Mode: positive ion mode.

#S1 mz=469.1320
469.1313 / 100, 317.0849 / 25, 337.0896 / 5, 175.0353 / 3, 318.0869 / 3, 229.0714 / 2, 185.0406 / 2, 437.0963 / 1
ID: [M+Na]+ of C19H26O12; probably Gaultherin, COC(=O)c1ccccc1OC1OC(COC2OCC(O)C(O)C2O)C(O)C(O)C1O or a near isomer. Likely class: Organooxygen compounds. Elutes at 3.3 min.
Possible structures for C19H26O12 [M+Na]+ (probability): Gaultherin, COC(=O)c1ccccc1OC1OC(COC2OCC(O)C(O)C2O)C(O)C(O)C1O 0.40; not listed 0.60
Assigned peaks: 175.0353 = C8H8NaO3+; 185.0406 = C6H10NaO5+; 229.0714 = C10H13O6+; 337.0896 = C14H18NaO8+; 469.1313 = C19H26NaO12+ (precursor)

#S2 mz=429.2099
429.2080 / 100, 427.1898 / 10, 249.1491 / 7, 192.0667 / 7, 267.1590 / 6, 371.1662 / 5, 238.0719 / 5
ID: Tentative composition C19H34NaO9+. A better scan would help confirm this. Elutes at 3.5 min.

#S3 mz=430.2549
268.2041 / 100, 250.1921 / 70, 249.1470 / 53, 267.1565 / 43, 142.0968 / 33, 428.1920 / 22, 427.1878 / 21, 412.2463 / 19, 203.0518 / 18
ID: Tentative composition C20H36N3O7+. Elutes at 3.6 min.
Assigned peaks: 142.0968 = C6H12N3O+; 250.1921 = C14H24N3O+; 267.1565 = C10H23N2O6+; 268.2041 = C19H26N+; 412.2463 = C20H34N3O6+ loss of H2O

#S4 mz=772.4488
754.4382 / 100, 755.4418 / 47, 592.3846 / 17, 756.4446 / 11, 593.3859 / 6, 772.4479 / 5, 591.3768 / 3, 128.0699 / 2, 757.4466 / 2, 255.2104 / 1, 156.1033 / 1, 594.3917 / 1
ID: Ion C39H66NO14+, likely [M+H]+ of C39H65NO14; structure open. Elutes at 3.8 min.
Assigned peaks: 592.3846 = C33H54NO8+; 754.4382 = C39H64NO13+ loss of H2O; 772.4479 = C39H66NO14+ (precursor)

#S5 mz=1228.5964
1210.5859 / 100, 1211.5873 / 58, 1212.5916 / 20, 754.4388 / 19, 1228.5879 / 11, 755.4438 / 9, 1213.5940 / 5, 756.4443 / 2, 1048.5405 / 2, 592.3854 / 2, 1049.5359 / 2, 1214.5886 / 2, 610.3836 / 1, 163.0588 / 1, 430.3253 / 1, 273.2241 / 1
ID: Ion C56H94NO28+, likely [M+H]+ of C56H93NO28; structure open. Likely class: Steroids and steroid derivatives. Elutes at 3.8 min.
Assigned peaks: 1210.5859 = C56H92NO27+ loss of H2O; 1211.5873 = C56H93NO27+•; 1228.5879 = C56H94NO28+ (precursor)

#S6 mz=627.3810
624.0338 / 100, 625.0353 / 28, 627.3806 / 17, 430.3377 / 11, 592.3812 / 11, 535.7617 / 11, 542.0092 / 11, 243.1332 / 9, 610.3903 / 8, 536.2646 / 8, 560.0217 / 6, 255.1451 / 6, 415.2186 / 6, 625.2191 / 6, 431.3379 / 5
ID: Tentative composition C28H51N8O8+. A better scan would help confirm this. Some main peaks are unassigned, so the spectrum may be mixed. Elutes at 3.8 min.

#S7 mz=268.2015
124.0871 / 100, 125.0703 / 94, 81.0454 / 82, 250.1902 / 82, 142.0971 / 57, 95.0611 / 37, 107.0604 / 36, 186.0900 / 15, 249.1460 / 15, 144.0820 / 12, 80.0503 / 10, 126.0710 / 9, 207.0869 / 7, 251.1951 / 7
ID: [M+H]+ of C14H25N3O2; best candidate, uncertain: CCCCCCCC(=O)NC(CO)Cc1cnc[nH]1. Likely class: Fatty Acyls. Elutes at 3.8 min.
Possible structures for C14H25N3O2 [M+H]+ (probability): CCCCCCCC(=O)NC(CO)Cc1cnc[nH]1 0.64; not listed 0.36
Assigned peaks: 80.0503 = C5H6N+; 81.0454 = C4H5N2+; 95.0611 = C5H7N2+; 107.0604 = C6H7N2+; 124.0871 = C6H10N3+; 125.0703 = C6H9N2O+; 142.0971 = C6H12N3O+; 250.1902 = C14H24N3O+ loss of H2O

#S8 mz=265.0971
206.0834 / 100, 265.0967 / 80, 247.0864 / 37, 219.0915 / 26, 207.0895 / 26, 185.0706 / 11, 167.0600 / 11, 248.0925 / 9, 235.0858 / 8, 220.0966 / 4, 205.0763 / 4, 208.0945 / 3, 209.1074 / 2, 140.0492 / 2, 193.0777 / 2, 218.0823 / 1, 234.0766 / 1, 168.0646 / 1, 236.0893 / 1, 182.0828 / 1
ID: Likely Perlolyrine, OCc1ccc(-c2nccc3c2[nH]c2ccccc23)o1 (C16H12N2O2, [M+H]+). Elutes at 3.9 min.
Possible structures for C16H12N2O2 [M+H]+ (probability): Perlolyrine, OCc1ccc(-c2nccc3c2[nH]c2ccccc23)o1 0.74; not listed 0.26
Assigned peaks: 167.0600 = C11H7N2+ (*c1nccc2c1[nH]c1ccccc12); 185.0706 = C11H9N2O+ loss of C5H4O; 206.0834 = C14H10N2+•; 219.0915 = C15H11N2+ loss of CH2O2; 235.0858 = C15H11N2O+ loss of CH2O; 247.0864 = C16H11N2O+ loss of H2O; 265.0967 = C16H13N2O2+ (precursor)

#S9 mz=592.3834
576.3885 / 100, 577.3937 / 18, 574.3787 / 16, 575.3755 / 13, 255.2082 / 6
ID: Tentative composition C33H54NO8+. A better scan would help confirm this. Elutes at 4.0 min.

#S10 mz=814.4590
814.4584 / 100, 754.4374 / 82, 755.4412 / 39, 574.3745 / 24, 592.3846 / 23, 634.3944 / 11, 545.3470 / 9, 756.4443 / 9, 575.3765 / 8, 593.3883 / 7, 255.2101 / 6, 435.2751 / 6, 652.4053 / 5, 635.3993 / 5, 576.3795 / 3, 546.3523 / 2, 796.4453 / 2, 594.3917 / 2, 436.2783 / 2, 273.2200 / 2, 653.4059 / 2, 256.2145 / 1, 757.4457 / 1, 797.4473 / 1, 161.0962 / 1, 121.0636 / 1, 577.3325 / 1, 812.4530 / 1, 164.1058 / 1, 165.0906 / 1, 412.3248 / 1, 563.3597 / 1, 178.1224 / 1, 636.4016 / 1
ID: Precursor loses C2H4O2 to 754.4374, C6H12O6 to 634.3944. No formula scored well. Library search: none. Elutes at 4.0 min.

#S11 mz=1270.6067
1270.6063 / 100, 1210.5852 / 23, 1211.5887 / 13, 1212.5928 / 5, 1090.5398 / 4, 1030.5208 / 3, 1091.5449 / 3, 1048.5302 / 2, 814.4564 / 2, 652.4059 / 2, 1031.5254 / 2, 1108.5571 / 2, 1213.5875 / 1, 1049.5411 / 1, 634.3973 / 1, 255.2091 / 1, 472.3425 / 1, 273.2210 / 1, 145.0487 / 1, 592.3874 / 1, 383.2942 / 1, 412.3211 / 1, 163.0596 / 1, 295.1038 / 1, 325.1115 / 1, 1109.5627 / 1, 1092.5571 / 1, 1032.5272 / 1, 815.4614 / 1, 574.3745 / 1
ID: Ion C58H96NO29+, likely [M+H]+ of C58H95NO29; structure open. Likely class: Steroids and steroid derivatives. Elutes at 4.0 min.
Possible structures for C58H95NO29 [M+H]+ (probability): Esculeoside A, CC(=O)OC1CC(COC2OC(CO)C(O)C(O)C2O)CNC12OC1CC3C4CCC5CC(OC6OC(CO)C(OC7OC(CO)C(O)C(OC8OCC(O)C(O)C8O)C7OC7OC(CO)C(O)C(O)C7O)C(O)C6O)CCC5(C)C4CCC3(C)C1C2C 0.47; CC(=O)OC1C(OC2OC(CO)C(O)C(O)C2O)C(C)CNC12OC1CC3C4CCC5CC(OC6OC(CO)C(OC7OC(CO)C(O)C(OC8OCC(O)C(O)C8O)C7OC7OC(CO)C(O)C(O)C7O)C(O)C6O)CCC5(C)C4CCC3(C)C1C2C 0.09; CC(=O)OC1CC(COC2OC(CO)C(O)C(O)C2O)CNC12OC1CC3C4CCC5CC(OC6OC(CO)C(OC7OC(CO)C(OC8OCC(O)C(O)C8O)C(O)C7OC7OC(CO)C(O)C(O)C7O)C(O)C6O)CCC5(C)C4CCC3(C)C1C2C 0.09; CC(=O)OC1CC(COC2OC(CO)C(O)C(O)C2O)CNC12OC1CC3C4CCC5CC(OC6OC(CO)C(OC7OC(CO)C(O)C(O)C7OC7OC(CO)C(O)C(OC8OCC(O)C(O)C8O)C7O)C(O)C6O)CCC5(C)C4CCC3(C)C1C2C 0.06; not listed 0.29
Assigned peaks: 255.2091 = C19H27+; 273.2210 = C19H29O+; 472.3425 = C29H46NO4+; 814.4564 = C41H68NO15+; 1049.5411 = C47H85O25+; 1090.5398 = C52H84NO23+; 1210.5852 = C56H92NO27+ loss of C2H4O2; 1211.5887 = C56H93NO27+•; 1213.5875 = C56H93O28+ loss of C2H3NO; 1270.6063 = C58H96NO29+ (precursor)

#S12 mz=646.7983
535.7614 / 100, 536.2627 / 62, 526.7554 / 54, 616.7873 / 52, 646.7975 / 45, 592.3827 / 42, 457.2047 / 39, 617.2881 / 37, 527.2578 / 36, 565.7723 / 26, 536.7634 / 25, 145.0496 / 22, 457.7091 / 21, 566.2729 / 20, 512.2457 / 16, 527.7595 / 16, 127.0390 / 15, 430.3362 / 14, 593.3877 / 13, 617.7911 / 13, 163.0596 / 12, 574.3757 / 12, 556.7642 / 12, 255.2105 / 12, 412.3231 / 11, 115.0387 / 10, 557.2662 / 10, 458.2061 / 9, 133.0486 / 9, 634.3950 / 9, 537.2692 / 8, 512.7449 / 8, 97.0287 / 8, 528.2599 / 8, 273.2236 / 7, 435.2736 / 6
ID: Precursor loses CH2O to 616.7873. By mass alone: 115.0387 C5H7O3+, 97.0287 C5H5O2+. No formula scored well. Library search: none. Elutes at 4.0 min.

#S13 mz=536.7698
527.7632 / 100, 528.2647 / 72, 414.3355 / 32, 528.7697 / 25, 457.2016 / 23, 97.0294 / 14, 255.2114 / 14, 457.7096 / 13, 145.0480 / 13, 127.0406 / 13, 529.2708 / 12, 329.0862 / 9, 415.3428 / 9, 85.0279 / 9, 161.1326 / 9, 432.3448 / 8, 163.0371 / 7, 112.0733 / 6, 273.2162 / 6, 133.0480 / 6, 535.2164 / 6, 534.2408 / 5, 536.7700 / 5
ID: By mass alone: 161.1326 C12H17+, 85.0279 C4H5O2+. No formula scored well. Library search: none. Elutes at 4.1 min.

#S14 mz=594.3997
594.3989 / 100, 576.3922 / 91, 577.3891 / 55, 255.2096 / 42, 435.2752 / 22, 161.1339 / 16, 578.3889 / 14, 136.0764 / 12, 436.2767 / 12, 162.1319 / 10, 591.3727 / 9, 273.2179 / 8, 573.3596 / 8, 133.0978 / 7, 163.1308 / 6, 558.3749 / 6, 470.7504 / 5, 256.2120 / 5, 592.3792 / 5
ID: Ion C33H56NO8+, likely [M+H]+ of C33H55NO8; structure open. Likely class: Steroids and steroid derivatives. A better scan would help confirm this. Elutes at 4.1 min.
Assigned peaks: 136.0764 = C8H10NO+; 255.2096 = C19H27+; 435.2752 = C25H39O6+; 558.3749 = C33H52NO6+ loss of 2 H2O; 576.3922 = C33H54NO7+ loss of H2O; 594.3989 = C33H56NO8+ (precursor)

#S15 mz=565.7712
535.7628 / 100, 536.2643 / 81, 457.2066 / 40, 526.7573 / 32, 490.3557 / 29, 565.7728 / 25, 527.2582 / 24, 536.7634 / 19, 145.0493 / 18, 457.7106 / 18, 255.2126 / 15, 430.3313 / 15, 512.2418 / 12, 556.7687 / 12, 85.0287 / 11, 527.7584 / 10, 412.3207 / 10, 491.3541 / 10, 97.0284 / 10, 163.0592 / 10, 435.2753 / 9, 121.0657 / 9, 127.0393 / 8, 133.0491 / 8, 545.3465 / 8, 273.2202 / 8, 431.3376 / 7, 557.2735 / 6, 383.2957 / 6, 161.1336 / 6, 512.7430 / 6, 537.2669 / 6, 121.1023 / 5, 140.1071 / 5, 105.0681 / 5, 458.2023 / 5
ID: Precursor loses CH2O to 535.7628. By mass alone: 127.0393 C6H7O3+, 121.0657 C8H9O+, 85.0287 C4H5O2+. No formula scored well. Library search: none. Elutes at 4.2 min.

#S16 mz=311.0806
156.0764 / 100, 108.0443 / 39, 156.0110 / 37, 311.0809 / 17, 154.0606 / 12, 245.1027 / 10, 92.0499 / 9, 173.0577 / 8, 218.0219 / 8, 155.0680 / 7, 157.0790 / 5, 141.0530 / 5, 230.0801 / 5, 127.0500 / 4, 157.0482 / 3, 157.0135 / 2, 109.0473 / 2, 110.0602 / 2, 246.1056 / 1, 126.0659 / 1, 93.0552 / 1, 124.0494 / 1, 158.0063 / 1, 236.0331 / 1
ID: Likely Sulfadimethoxine, COc1cc(NS(=O)(=O)c2ccc(N)cc2)nc(OC)n1 (C12H14N4O4S, [M+H]+). Likely class: Benzene and substituted derivatives. Elutes at 4.3 min.
Possible structures for C12H14N4O4S [M+H]+ (probability): Sulfadimethoxine, COc1cc(NS(=O)(=O)c2ccc(N)cc2)nc(OC)n1 0.79; sulphamoprine, COc1cc(OC)nc(NS(=O)(=O)c2ccc(N)cc2)n1 0.09; Sulfadoxine, COc1ncnc(NS(=O)(=O)c2ccc(N)cc2)c1OC 0.05; not listed 0.07
Assigned peaks: 92.0499 = C6H6N+ (*c1ccc(N)cc1); 108.0443 = C6H6NO+; 154.0606 = C6H8N3O2+ (*Nc1cc(OC)nc(OC)n1); 156.0110 = C6H6NO2S+ (*S(=O)(=O)c1ccc(N)cc1); 156.0764 = C6H10N3O2+ (*Nc1cc(OC)nc(OC)n1); 218.0219 = C6H8N3O4S+ (*S(=O)(=O)Nc1cc(OC)nc(OC)n1); 245.1027 = C12H13N4O2+ loss of H2O2S; 311.0809 = C12H15N4O4S+ (precursor)

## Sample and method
Source given for the study: food metagenome
MS platform: maXis
This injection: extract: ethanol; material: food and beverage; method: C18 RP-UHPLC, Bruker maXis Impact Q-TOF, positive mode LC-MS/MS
Project: Global Foodomics dataset 3500
Accession: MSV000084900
